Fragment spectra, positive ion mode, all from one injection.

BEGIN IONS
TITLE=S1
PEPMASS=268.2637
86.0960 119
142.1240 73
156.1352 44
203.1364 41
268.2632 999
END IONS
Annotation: C17H34NO+; most likely C17H33NO as [M+H]+. No structure assigned. Eluted at 8.4 min.

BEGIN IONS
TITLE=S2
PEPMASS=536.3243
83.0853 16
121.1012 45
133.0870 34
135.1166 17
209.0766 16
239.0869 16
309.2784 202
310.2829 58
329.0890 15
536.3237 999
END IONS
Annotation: Fragments with one fitting formula: 135.1166 C10H15+, 121.1012 C9H13+, 83.0853 C6H11+. No confident formula. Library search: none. Eluted at 8.7 min.

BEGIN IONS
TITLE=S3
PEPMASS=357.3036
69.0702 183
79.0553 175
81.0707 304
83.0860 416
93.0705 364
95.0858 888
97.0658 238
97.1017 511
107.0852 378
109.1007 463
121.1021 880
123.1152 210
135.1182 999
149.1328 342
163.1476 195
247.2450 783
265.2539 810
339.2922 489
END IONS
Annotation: Mass differences fit H2O to 339.2922. Fragments with one fitting formula: 109.1007 C8H13+, 107.0852 C8H11+, 95.0858 C7H11+, 69.0702 C5H9+. No confident formula. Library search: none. Eluted at 8.6 min.

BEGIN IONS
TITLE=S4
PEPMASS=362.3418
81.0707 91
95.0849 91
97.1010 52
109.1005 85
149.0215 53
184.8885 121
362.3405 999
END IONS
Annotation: Tentative composition C24H44NO+. Eluted at 9.6 min.
Peak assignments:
362.3405 = C24H44NO+ (precursor)
109.1005 = C8H13+
97.1010 = C7H13+
95.0849 = C7H11+
81.0707 = C6H9+

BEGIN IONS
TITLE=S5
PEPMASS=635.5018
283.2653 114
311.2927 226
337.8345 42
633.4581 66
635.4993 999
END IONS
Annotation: Tentative composition C40H68NaO4+. Eluted at 9.5 min.

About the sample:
Source given for the study: food metagenome
Acquired on: maXis
Preparation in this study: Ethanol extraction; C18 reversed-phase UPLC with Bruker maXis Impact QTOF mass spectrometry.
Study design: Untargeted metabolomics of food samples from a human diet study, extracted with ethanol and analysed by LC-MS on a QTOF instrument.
Material: food
Method: C18 RP-UPLC, Bruker maXis Impact QTOF
Extract: ethanol
Data set: ONR - Human Diet - QTOF
Keywords: food
